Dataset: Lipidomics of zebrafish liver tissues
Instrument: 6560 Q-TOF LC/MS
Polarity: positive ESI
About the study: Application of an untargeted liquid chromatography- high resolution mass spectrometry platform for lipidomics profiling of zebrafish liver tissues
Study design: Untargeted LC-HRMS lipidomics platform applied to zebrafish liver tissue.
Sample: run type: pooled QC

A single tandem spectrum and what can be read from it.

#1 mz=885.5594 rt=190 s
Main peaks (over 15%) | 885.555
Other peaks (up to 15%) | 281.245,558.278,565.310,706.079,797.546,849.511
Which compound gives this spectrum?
Ion formula probably C42H86KO16+. This ion alone may not settle the call.
